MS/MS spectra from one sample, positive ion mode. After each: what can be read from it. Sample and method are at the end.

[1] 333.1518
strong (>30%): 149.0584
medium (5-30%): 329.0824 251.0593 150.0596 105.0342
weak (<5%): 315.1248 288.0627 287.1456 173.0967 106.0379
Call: Best ion formula, uncertain: C18H22NO5+. The selected precursor is its M+1 isotope peak. RT = 0.1 min

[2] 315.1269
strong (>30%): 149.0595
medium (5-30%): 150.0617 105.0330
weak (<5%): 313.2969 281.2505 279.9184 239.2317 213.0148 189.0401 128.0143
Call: [M+H]+ of C18H18O5, probably Diethylene glycol dibenzoate, O=C(OCCOCCOC(=O)c1ccccc1)c1ccccc1. RT = 0.2 min.
Peak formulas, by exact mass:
105.0330 = C7H5O+ benzoyl
149.0595 = C9H9O2+ (loss of C9H10O3)
Candidates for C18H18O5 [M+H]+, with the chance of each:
Diethylene glycol dibenzoate, O=C(OCCOCCOC(=O)c1ccccc1)c1ccccc1: 0.87
other: 0.13

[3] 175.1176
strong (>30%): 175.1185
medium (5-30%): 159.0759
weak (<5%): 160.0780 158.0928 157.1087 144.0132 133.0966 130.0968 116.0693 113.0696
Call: The ion is C6H15N4O2+. RT = 0.2 min

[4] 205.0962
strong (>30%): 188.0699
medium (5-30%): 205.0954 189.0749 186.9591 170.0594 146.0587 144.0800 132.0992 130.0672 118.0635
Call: [M+H]+ of C11H12N2O2, probably Tryptophan, NC(Cc1c[nH]c2ccccc12)C(=O)O. RT = 0.7 min.
Peak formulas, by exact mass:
118.0635 = C8H8N+ (loss of C3H5NO2)
144.0800 = C10H10N+ (loss of CH3NO2)
146.0587 = C9H8NO+ (loss of C2H5NO)
170.0594 = C11H8NO+ (loss of H2O + NH3)
188.0699 = C11H10NO2+ (loss of NH3)
205.0954 = C11H13N2O2+ (precursor)
Candidates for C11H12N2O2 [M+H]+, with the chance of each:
Tryptophan, NC(Cc1c[nH]c2ccccc12)C(=O)O: 0.85
other: 0.15

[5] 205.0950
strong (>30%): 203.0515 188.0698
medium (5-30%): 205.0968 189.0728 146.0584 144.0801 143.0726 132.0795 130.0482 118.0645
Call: [M+H]+ of C11H12N2O2, probably Tryptophan, NC(Cc1c[nH]c2ccccc12)C(=O)O. RT = 0.3 min.
Peak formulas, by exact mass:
118.0645 = C8H8N+ (loss of C3H5NO2)
132.0795 = C9H10N+ (loss of C2H3NO2)
144.0801 = C10H10N+ (loss of CH3NO2)
146.0584 = C9H8NO+ (loss of C2H5NO)
188.0698 = C11H10NO2+ (loss of NH3)
205.0968 = C11H13N2O2+ (precursor)
Candidates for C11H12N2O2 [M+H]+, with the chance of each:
Tryptophan, NC(Cc1c[nH]c2ccccc12)C(=O)O: 0.86
other: 0.14

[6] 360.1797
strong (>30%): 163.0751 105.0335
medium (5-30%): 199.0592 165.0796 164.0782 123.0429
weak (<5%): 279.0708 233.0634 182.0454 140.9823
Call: Likely Di(propylene glycol) dibenzoate, CC(COCC(C)OC(=O)c1ccccc1)OC(=O)c1ccccc1 or a close isomer (C20H22O5, [M+NH4]+). RT = 1.7 min.
Peak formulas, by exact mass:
105.0335 = C7H5O+
123.0429 = C7H7O2+
163.0751 = C10H11O2+ (loss of C10H15NO3)
182.0454 = C8H8NO4+ (loss of C12H18O)
199.0592 = C9H11O5+ (loss of C11H15N)
Candidates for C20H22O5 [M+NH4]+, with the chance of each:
Di(propylene glycol) dibenzoate, CC(COCC(C)OC(=O)c1ccccc1)OC(=O)c1ccccc1: 0.30
2-(2-benzoyloxypropoxy)propyl benzoate, CC(COC(=O)c1ccccc1)OCC(C)OC(=O)c1ccccc1: 0.14
2-(1-benzoyloxypropan-2-yloxy)propyl benzoate, CC(COC(=O)c1ccccc1)OC(C)COC(=O)c1ccccc1: 0.06
3-(3-benzoyloxypropoxy)propyl benzoate, O=C(OCCCOCCCOC(=O)c1ccccc1)c1ccccc1: 0.04
other: 0.46

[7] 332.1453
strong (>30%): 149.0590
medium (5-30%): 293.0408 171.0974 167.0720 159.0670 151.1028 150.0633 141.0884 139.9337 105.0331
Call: Tentatively Diethylene glycol dibenzoate, O=C(OCCOCCOC(=O)c1ccccc1)c1ccccc1 or a related isomer (C18H18O5, [M+NH4]+). RT = 1.6 min.
Peak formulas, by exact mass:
105.0331 = C7H5O+
141.0884 = C8H13O2+ (loss of C10H9NO3)
149.0590 = C9H9O2+ (loss of C9H13NO3)
Candidates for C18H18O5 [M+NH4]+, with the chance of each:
Diethylene glycol dibenzoate, O=C(OCCOCCOC(=O)c1ccccc1)c1ccccc1: 0.44
other: 0.56

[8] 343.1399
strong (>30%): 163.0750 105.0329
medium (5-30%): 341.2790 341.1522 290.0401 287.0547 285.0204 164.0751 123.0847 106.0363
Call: Best ion formula, uncertain: C16H23O8+. This ion alone may not settle the call. RT = 1.6 min.
Peak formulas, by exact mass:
105.0329 = C7H5O+
163.0750 = C10H11O2+ (loss of C6H12O6)

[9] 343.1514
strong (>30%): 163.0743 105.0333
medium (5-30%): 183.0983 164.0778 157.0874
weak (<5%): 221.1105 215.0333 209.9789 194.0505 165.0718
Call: Tentatively Di(propylene glycol) dibenzoate, CC(COCC(C)OC(=O)c1ccccc1)OC(=O)c1ccccc1 or a related isomer (C20H22O5, [M+H]+). A better scan would help confirm this. RT = 0.5 min.
Peak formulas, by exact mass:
105.0333 = C7H5O+
163.0743 = C10H11O2+ (loss of C10H12O3)
215.0333 = C12H7O4+ (loss of C8H16O)
Candidates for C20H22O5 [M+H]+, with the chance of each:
Di(propylene glycol) dibenzoate, CC(COCC(C)OC(=O)c1ccccc1)OC(=O)c1ccccc1: 0.42
3-(3-benzoyloxypropoxy)propyl benzoate, O=C(OCCCOCCCOC(=O)c1ccccc1)c1ccccc1: 0.06
2-(2-benzoyloxypropoxy)propyl benzoate, CC(COC(=O)c1ccccc1)OCC(C)OC(=O)c1ccccc1: 0.06
other: 0.46

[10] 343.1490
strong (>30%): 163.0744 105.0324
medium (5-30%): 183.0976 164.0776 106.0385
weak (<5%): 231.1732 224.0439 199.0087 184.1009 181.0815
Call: Tentatively Di(propylene glycol) dibenzoate, CC(COCC(C)OC(=O)c1ccccc1)OC(=O)c1ccccc1 or a related isomer (C20H22O5, [M+H]+). RT = 1.3 min.
Peak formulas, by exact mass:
105.0324 = C7H5O+
163.0744 = C10H11O2+ (loss of C10H12O3)
Candidates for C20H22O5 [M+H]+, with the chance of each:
Di(propylene glycol) dibenzoate, CC(COCC(C)OC(=O)c1ccccc1)OC(=O)c1ccccc1: 0.31
2-(2-benzoyloxypropoxy)propyl benzoate, CC(COC(=O)c1ccccc1)OCC(C)OC(=O)c1ccccc1: 0.20
3-(3-benzoyloxypropoxy)propyl benzoate, O=C(OCCCOCCCOC(=O)c1ccccc1)c1ccccc1: 0.10
3-(2-benzoyloxypropoxy)propyl benzoate, CC(COCCCOC(=O)c1ccccc1)OC(=O)c1ccccc1: 0.04
other: 0.35

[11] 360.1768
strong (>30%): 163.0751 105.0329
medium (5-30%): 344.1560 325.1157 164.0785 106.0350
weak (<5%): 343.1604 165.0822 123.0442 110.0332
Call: Tentatively Di(propylene glycol) dibenzoate, CC(COCC(C)OC(=O)c1ccccc1)OC(=O)c1ccccc1 or a related isomer (C20H22O5, [M+NH4]+). A better scan would help confirm this. RT = 0.4 min.
Peak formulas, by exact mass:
105.0329 = C7H5O+
163.0751 = C10H11O2+ (loss of C10H15NO3)
Candidates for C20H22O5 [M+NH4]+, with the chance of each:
Di(propylene glycol) dibenzoate, CC(COCC(C)OC(=O)c1ccccc1)OC(=O)c1ccccc1: 0.23
2-(2-benzoyloxypropoxy)propyl benzoate, CC(COC(=O)c1ccccc1)OCC(C)OC(=O)c1ccccc1: 0.08
2-(1-benzoyloxypropan-2-yloxy)propyl benzoate, CC(COC(=O)c1ccccc1)OC(C)COC(=O)c1ccccc1: 0.07
3-(3-benzoyloxypropoxy)propyl benzoate, O=C(OCCCOCCCOC(=O)c1ccccc1)c1ccccc1: 0.06
other: 0.56

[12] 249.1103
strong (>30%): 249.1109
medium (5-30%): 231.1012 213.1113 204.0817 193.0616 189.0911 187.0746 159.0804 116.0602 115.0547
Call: Best ion formula, uncertain: C14H17O4+. A better scan would help confirm this. RT = 2.5 min

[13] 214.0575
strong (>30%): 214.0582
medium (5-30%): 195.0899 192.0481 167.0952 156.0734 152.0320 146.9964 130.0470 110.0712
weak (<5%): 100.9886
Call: Best ion formula, uncertain: C6H13KN3O3+. This ion alone may not settle the call. RT = 0.3 min

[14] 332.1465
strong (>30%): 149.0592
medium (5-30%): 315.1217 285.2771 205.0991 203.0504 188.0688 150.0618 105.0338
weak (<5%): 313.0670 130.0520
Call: Best ion formula, uncertain: C18H22NO5+. A better scan would help confirm this. RT = 0.4 min.
Peak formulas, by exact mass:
105.0338 = C7H5O+
149.0592 = C9H9O2+ (loss of C9H13NO3)
188.0688 = C11H10NO2+ (loss of C7H12O3)
205.0991 = C16H13+ (loss of C2H9NO5)
315.1217 = C18H19O5+ (loss of NH3)

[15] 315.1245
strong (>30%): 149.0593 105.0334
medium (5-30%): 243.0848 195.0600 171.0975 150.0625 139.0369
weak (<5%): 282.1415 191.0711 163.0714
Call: [M+H]+ of C18H18O5, probably Diethylene glycol dibenzoate, O=C(OCCOCCOC(=O)c1ccccc1)c1ccccc1. RT = 1.9 min.
Peak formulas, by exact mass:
105.0334 = C7H5O+ benzoyl
139.0369 = C7H7O3+ (loss of C11H12O2)
149.0593 = C9H9O2+ (loss of C9H10O3)
191.0711 = C11H11O3+ (loss of C7H8O2)
Candidates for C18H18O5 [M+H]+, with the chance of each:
Diethylene glycol dibenzoate, O=C(OCCOCCOC(=O)c1ccccc1)c1ccccc1: 0.84
other: 0.16

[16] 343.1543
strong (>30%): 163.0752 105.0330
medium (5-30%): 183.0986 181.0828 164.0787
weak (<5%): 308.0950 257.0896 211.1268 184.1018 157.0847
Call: Tentatively Di(propylene glycol) dibenzoate, CC(COCC(C)OC(=O)c1ccccc1)OC(=O)c1ccccc1 (C20H22O5, [M+H]+). Class: Benzene and substituted derivatives. RT = 1.4 min.
Peak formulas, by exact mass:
105.0330 = C7H5O+
163.0752 = C10H11O2+ (loss of C10H12O3)
181.0828 = C10H13O3+ (loss of C10H10O2)
183.0986 = C10H15O3+ (loss of C10H8O2)
Candidates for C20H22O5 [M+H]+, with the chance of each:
Di(propylene glycol) dibenzoate, CC(COCC(C)OC(=O)c1ccccc1)OC(=O)c1ccccc1: 0.56
2-(2-benzoyloxypropoxy)propyl benzoate, CC(COC(=O)c1ccccc1)OCC(C)OC(=O)c1ccccc1: 0.20
3-(3-benzoyloxypropoxy)propyl benzoate, O=C(OCCCOCCCOC(=O)c1ccccc1)c1ccccc1: 0.06
2-(1-benzoyloxypropan-2-yloxy)propyl benzoate, CC(COC(=O)c1ccccc1)OC(C)COC(=O)c1ccccc1: 0.06
other: 0.12

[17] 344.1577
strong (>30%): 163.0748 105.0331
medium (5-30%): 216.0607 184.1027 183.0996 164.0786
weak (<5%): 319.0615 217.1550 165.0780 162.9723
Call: Tentatively Di(propylene glycol) dibenzoate, CC(COCC(C)OC(=O)c1ccccc1)OC(=O)c1ccccc1 or a related isomer (C20H22O5, [M+H]+). The selected precursor is its M+1 isotope peak. RT = 1.4 min

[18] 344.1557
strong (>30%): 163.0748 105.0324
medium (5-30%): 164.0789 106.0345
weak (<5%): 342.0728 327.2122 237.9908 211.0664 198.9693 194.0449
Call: Tentatively Di(propylene glycol) dibenzoate, CC(COCC(C)OC(=O)c1ccccc1)OC(=O)c1ccccc1 or a related isomer (C20H22O5, [M+H]+). The selected precursor is its M+1 isotope peak. RT = 0.1 min

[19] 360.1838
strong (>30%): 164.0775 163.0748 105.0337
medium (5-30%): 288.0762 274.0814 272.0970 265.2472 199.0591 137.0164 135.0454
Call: Tentatively Di(propylene glycol) dibenzoate, CC(COCC(C)OC(=O)c1ccccc1)OC(=O)c1ccccc1 or a related isomer (C20H22O5, [M+NH4]+). A better scan would help confirm this. RT = 1.7 min.
Peak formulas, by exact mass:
105.0337 = C7H5O+
163.0748 = C10H11O2+ (loss of C10H15NO3)
199.0591 = C9H11O5+ (loss of C11H15N)
Candidates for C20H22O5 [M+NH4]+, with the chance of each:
Di(propylene glycol) dibenzoate, CC(COCC(C)OC(=O)c1ccccc1)OC(=O)c1ccccc1: 0.23
2-(2-benzoyloxypropoxy)propyl benzoate, CC(COC(=O)c1ccccc1)OCC(C)OC(=O)c1ccccc1: 0.08
2-(1-benzoyloxypropan-2-yloxy)propyl benzoate, CC(COC(=O)c1ccccc1)OC(C)COC(=O)c1ccccc1: 0.07
3-(3-benzoyloxypropoxy)propyl benzoate, O=C(OCCCOCCCOC(=O)c1ccccc1)c1ccccc1: 0.06
other: 0.56

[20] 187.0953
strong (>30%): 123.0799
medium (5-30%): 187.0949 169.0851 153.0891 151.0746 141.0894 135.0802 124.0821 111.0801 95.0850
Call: Best ion formula, uncertain: C9H15O4+. RT = 2.4 min.
Peak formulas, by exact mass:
95.0850 = C7H11+ (loss of C2H4O4)
111.0801 = C7H11O+ (loss of C2H4O3)
123.0799 = C8H11O+ (loss of CH2O2 + H2O)
141.0894 = C8H13O2+ (loss of CH2O2)
151.0746 = C9H11O2+ (loss of 2 H2O)
169.0851 = C9H13O3+ (loss of H2O)
187.0949 = C9H15O4+ (precursor)

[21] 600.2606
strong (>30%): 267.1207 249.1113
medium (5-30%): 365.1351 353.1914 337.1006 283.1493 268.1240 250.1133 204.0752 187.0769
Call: Likely Lyoniresinol 9'-glucoside, COc1cc(C2c3c(cc(OC)c(O)c3OC)CC(CO)C2COC2OC(CO)C(O)C(O)C2O)cc(OC)c1O or a close isomer (C28H38O13, [M+NH4]+). Class: Lignan glycosides. RT = 2.5 min.
Peak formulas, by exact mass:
249.1113 = C14H17O4+
267.1207 = C14H19O5+
353.1914 = C19H29O6+
Candidates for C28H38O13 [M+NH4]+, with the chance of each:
Lyoniresinol 9'-glucoside, COc1cc(C2c3c(cc(OC)c(O)c3OC)CC(CO)C2COC2OC(CO)C(O)C(O)C2O)cc(OC)c1O: 0.25
Lyoniresinol 9-glucoside, COc1cc(C2c3c(cc(OC)c(O)c3OC)CC(COC3OC(CO)C(O)C(O)C3O)C2CO)cc(OC)c1O: 0.14
COc1cc(C2c3c(cc(OC)c(OC)c3O)CC(COC3OC(CO)C(O)C(O)C3O)C2CO)cc(O)c1OC: 0.11
COc1cc(C2c3cc(OC)c(O)c(OC)c3CC(CO)C2COC2OC(CO)C(O)C(O)C2O)cc(OC)c1O: 0.07
COc1cc(C2c3c(cc(OC)c(OC)c3O)CC(CO)C2COC2OC(CO)C(O)C(O)C2O)cc(OC)c1O: 0.05
other: 0.38

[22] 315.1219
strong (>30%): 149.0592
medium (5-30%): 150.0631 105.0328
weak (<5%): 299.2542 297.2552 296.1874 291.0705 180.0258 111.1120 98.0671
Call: [M+H]+ of C18H18O5, probably Diethylene glycol dibenzoate, O=C(OCCOCCOC(=O)c1ccccc1)c1ccccc1. A better scan would help confirm this. RT = 0.0 min.
Peak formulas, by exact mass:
105.0328 = C7H5O+ benzoyl
149.0592 = C9H9O2+ (loss of C9H10O3)
Candidates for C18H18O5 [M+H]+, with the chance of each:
Diethylene glycol dibenzoate, O=C(OCCOCCOC(=O)c1ccccc1)c1ccccc1: 0.74
other: 0.26

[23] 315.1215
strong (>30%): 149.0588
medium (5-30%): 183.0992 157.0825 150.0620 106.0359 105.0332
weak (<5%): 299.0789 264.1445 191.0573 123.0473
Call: [M+H]+ of C18H18O5, probably Diethylene glycol dibenzoate, O=C(OCCOCCOC(=O)c1ccccc1)c1ccccc1. A better scan would help confirm this. RT = 0.6 min.
Peak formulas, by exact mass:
105.0332 = C7H5O+ benzoyl
149.0588 = C9H9O2+ (loss of C9H10O3)
183.0992 = C10H15O3+ (loss of C8H4O2)
Candidates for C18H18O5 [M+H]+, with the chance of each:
Diethylene glycol dibenzoate, O=C(OCCOCCOC(=O)c1ccccc1)c1ccccc1: 0.80
other: 0.20

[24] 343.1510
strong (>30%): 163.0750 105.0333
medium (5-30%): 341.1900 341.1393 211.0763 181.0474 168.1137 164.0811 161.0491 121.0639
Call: Tentatively Di(propylene glycol) dibenzoate, CC(COCC(C)OC(=O)c1ccccc1)OC(=O)c1ccccc1 (C20H22O5, [M+H]+). RT = 2.5 min.
Peak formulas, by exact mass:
105.0333 = C7H5O+
121.0639 = C8H9O+
163.0750 = C10H11O2+ (loss of C10H12O3)
181.0474 = C9H9O4+ (loss of C11H14O)
211.0763 = C14H11O2+ (loss of C6H12O3)
Candidates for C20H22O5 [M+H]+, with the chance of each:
Di(propylene glycol) dibenzoate, CC(COCC(C)OC(=O)c1ccccc1)OC(=O)c1ccccc1: 0.56
2-(2-benzoyloxypropoxy)propyl benzoate, CC(COC(=O)c1ccccc1)OCC(C)OC(=O)c1ccccc1: 0.07
3-(3-benzoyloxypropoxy)propyl benzoate, O=C(OCCCOCCCOC(=O)c1ccccc1)c1ccccc1: 0.07
other: 0.30

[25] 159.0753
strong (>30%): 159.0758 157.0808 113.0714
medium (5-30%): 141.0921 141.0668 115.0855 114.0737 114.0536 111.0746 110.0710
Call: Best ion formula, uncertain: C6H11N2O3+. RT = 0.3 min

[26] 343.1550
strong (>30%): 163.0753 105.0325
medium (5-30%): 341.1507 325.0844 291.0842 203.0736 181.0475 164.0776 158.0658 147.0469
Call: Tentatively Di(propylene glycol) dibenzoate, CC(COCC(C)OC(=O)c1ccccc1)OC(=O)c1ccccc1 or a related isomer (C20H22O5, [M+H]+). RT = 2.4 min.
Peak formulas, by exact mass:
105.0325 = C7H5O+
163.0753 = C10H11O2+ (loss of C10H12O3)
181.0475 = C9H9O4+ (loss of C11H14O)
Candidates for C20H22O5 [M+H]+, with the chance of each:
Di(propylene glycol) dibenzoate, CC(COCC(C)OC(=O)c1ccccc1)OC(=O)c1ccccc1: 0.41
2-(2-benzoyloxypropoxy)propyl benzoate, CC(COC(=O)c1ccccc1)OCC(C)OC(=O)c1ccccc1: 0.24
3-(3-benzoyloxypropoxy)propyl benzoate, O=C(OCCCOCCCOC(=O)c1ccccc1)c1ccccc1: 0.11
3-(2-benzoyloxypropoxy)propyl benzoate, CC(COCCCOC(=O)c1ccccc1)OC(=O)c1ccccc1: 0.03
other: 0.21

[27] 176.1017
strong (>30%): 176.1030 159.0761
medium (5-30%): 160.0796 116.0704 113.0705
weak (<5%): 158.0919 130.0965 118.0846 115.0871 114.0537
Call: [M+H]+ of C6H13N3O3, probably Citrulline, NC(=O)NCCCC(N)C(=O)O. Class: Carboxylic acids and derivatives. RT = 0.3 min.
Peak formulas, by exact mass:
113.0705 = C5H9N2O+ (loss of CH5NO2)
116.0704 = C5H10NO2+ (loss of CH4N2O)
159.0761 = C6H11N2O3+ (loss of NH3)
176.1030 = C6H14N3O3+ (precursor)
Candidates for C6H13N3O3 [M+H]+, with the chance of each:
Citrulline, NC(=O)NCCCC(N)C(=O)O: 0.90
other: 0.10

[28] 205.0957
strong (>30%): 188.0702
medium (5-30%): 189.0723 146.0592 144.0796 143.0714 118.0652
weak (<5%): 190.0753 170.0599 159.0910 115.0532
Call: [M+H]+ of C11H12N2O2, probably Tryptophan, NC(Cc1c[nH]c2ccccc12)C(=O)O. Class: Indoles and derivatives. RT = 1.2 min.
Peak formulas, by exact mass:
115.0532 = C9H7+ (loss of C2H6N2O2)
118.0652 = C8H8N+ (loss of C3H5NO2)
144.0796 = C10H10N+ (loss of CH3NO2)
146.0592 = C9H8NO+ (loss of C2H5NO)
159.0910 = C10H11N2+ tryptophan immonium
188.0702 = C11H10NO2+ (loss of NH3)
Candidates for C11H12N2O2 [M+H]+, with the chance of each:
Tryptophan, NC(Cc1c[nH]c2ccccc12)C(=O)O: 0.83
other: 0.17

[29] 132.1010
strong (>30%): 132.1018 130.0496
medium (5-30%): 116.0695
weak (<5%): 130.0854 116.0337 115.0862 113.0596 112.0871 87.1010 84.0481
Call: Best ion formula, uncertain: C6H14NO2+. A better scan would help confirm this. RT = 0.3 min

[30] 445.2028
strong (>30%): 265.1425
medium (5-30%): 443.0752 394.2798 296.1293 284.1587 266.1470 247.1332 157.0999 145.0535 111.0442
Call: Tentatively dihydrophaseic acid 4-O-glucoside, CC(C=CC1(O)C2(C)COC1(C)CC(OC1OC(CO)C(O)C(O)C1O)C2)=CC(=O)O or a related isomer (C21H32O10, [M+H]+). RT = 2.1 min.
Peak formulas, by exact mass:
111.0442 = C6H7O2+
157.0999 = C12H13+
247.1332 = C15H19O3+ (loss of C6H14O7)
265.1425 = C15H21O4+ (loss of C6H12O6)
Candidates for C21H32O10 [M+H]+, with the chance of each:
dihydrophaseic acid 4-O-glucoside, CC(C=CC1(O)C2(C)COC1(C)CC(OC1OC(CO)C(O)C(O)C1O)C2)=CC(=O)O: 0.52
other: 0.48

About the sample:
Species: Homo sapiens
Instrument: maXis
Preparation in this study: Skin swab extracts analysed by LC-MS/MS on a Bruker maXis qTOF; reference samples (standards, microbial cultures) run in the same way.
This injection: material: skin swab
Data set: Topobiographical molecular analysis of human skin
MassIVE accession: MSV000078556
